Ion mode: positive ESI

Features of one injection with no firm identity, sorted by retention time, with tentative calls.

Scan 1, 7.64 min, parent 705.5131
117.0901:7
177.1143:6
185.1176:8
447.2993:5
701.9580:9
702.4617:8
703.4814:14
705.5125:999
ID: Best ion formula, uncertain: C36H74NaO11+. Another ion of the same compound would help confirm this.

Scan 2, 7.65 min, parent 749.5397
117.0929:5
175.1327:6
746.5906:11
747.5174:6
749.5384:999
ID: Best ion formula, uncertain: C38H78NaO12+. Another ion of the same compound would help confirm this.

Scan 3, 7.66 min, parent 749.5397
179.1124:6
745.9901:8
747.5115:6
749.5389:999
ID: Best ion formula, uncertain: C38H78NaO12+. Another ion of the same compound would help confirm this.

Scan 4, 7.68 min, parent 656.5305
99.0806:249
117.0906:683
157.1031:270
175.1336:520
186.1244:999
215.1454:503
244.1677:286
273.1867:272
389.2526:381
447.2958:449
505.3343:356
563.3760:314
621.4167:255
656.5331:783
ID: Ion formula C34H74NO10+; adduct and structure open. This scan alone may not settle the call.

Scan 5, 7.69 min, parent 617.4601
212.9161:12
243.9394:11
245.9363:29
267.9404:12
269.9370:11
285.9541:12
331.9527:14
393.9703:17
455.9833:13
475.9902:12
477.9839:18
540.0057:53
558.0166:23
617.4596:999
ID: Best ion formula, uncertain: C32H66NaO9+. Another ion of the same compound would help confirm this.

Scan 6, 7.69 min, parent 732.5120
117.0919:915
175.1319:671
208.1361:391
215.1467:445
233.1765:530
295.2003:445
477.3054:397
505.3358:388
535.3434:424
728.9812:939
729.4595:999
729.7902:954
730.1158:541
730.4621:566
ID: Not annotated.

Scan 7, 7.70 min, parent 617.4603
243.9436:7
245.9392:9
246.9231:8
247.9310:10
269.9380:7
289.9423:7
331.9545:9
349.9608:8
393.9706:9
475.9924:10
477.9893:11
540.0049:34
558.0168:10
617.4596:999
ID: Best ion formula, uncertain: C32H66NaO9+. Another ion of the same compound would help confirm this.

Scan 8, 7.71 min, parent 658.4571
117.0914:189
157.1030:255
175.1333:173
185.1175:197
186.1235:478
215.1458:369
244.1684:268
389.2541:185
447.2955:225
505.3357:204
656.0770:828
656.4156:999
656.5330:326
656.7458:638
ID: Low-mass fragments fit 117.0914 C6H13O2+.

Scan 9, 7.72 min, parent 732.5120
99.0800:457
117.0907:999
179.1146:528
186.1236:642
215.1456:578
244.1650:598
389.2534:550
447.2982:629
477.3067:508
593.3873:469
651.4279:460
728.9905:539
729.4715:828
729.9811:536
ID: Low-mass fragments fit 117.0907 C6H13O2+.

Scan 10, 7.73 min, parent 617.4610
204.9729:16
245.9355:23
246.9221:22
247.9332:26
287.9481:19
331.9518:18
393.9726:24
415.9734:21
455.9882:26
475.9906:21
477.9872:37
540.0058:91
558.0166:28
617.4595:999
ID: Best ion formula, uncertain: C32H66NaO9+. Another ion of the same compound would help confirm this.

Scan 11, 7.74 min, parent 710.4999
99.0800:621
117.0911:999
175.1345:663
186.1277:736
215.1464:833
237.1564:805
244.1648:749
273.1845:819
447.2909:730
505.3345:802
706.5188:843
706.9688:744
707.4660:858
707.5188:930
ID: Low-mass fragments fit 117.0911 C6H13O2+.

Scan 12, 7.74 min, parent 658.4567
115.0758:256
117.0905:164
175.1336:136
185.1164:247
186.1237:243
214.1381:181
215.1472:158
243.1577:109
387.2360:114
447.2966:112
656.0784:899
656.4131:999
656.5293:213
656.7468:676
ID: Low-mass fragments fit 115.0758 C6H11O2+.

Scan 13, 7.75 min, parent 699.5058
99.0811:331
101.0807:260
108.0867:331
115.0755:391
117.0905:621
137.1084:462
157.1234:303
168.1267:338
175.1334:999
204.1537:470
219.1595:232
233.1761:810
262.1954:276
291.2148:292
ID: Low-mass fragments fit 115.0755 C6H11O2+.

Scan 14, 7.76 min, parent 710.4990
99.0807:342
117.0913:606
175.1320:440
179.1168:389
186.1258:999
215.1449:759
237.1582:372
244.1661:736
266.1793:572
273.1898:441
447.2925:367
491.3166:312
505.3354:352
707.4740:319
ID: Low-mass fragments fit 117.0913 C6H13O2+, 99.0807 C6H11O+.

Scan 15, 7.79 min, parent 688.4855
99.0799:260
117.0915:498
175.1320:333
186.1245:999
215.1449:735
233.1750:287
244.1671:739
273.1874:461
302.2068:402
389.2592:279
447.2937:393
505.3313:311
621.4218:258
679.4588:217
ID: Low-mass fragments fit 117.0915 C6H13O2+.

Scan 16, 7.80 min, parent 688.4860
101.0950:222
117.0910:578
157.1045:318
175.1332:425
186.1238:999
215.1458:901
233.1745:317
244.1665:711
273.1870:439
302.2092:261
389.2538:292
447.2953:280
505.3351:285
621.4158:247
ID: Low-mass fragments fit 117.0910 C6H13O2+.

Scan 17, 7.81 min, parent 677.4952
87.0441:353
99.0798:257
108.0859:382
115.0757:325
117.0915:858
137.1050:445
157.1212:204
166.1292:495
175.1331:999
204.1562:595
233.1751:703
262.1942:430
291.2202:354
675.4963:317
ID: Low-mass fragments fit 117.0915 C6H13O2+, 115.0757 C6H11O2+, 87.0441 C4H7O2+.

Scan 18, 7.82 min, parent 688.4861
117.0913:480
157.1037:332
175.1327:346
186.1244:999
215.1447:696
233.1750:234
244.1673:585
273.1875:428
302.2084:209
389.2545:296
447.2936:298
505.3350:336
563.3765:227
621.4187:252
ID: Low-mass fragments fit 117.0913 C6H13O2+.

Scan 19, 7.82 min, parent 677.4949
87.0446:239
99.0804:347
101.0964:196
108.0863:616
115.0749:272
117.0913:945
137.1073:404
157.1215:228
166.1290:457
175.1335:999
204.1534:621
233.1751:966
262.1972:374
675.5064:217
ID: Low-mass fragments fit 137.1073 C8H13N2+, 117.0913 C6H13O2+, 101.0964 C6H13O+, 99.0804 C6H11O+, 87.0446 C4H7O2+.

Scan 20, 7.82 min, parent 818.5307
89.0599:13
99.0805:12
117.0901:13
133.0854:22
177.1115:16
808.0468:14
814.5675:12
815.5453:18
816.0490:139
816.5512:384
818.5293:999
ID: Best ion formula, uncertain: C46H77NO9P+. This scan alone may not settle the call.

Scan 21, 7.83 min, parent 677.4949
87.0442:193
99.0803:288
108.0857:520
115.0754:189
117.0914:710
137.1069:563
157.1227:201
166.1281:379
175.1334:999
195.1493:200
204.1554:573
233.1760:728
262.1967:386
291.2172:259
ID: Low-mass fragments fit 157.1227 C9H17O2+, 137.1069 C8H13N2+, 117.0914 C6H13O2+, 115.0754 C6H11O2+, 99.0803 C6H11O+, 87.0442 C4H7O2+.

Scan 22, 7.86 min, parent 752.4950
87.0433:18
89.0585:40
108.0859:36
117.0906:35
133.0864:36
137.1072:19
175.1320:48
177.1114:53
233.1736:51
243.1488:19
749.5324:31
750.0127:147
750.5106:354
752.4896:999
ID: Low-mass fragments fit 137.1072 C8H13N2+, 133.0864 C6H13O3+, 117.0906 C6H13O2+, 87.0433 C4H7O2+.

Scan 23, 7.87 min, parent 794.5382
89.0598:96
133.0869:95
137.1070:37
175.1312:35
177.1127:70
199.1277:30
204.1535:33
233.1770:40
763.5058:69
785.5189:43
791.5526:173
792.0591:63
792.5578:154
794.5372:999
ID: Low-mass fragments fit 137.1070 C8H13N2+, 89.0598 C4H9O2+.

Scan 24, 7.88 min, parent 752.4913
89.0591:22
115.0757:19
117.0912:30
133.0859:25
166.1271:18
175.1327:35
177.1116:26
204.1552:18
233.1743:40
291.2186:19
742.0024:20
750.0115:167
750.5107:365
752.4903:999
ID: Low-mass fragments fit 133.0859 C6H13O3+, 117.0912 C6H13O2+, 115.0757 C6H11O2+, 89.0591 C4H9O2+.

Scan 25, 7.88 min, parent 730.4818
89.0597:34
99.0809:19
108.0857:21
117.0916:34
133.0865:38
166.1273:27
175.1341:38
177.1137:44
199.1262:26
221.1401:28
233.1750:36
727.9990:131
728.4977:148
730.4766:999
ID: Low-mass fragments fit 99.0809 C6H11O+, 89.0597 C4H9O2+.

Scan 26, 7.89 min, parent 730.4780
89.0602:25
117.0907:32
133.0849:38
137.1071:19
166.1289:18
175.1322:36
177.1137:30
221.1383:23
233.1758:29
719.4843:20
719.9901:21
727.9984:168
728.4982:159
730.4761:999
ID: Low-mass fragments fit 137.1071 C8H13N2+, 117.0907 C6H13O2+, 89.0602 C4H9O2+.

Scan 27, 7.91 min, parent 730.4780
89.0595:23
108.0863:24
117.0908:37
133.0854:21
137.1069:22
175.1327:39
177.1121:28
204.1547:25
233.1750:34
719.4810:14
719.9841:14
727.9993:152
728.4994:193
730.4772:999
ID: Low-mass fragments fit 137.1069 C8H13N2+, 117.0908 C6H13O2+, 89.0595 C4H9O2+.

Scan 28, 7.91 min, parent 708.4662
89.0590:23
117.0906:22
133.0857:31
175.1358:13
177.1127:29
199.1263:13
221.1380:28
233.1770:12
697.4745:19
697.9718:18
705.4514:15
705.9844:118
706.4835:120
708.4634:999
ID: Low-mass fragments fit 133.0857 C6H13O3+, 89.0590 C4H9O2+.

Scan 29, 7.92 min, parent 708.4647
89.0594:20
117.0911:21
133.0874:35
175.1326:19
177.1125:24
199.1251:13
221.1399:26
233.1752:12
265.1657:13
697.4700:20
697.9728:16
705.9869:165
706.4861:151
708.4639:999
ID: Low-mass fragments fit 117.0911 C6H13O2+, 89.0594 C4H9O2+.
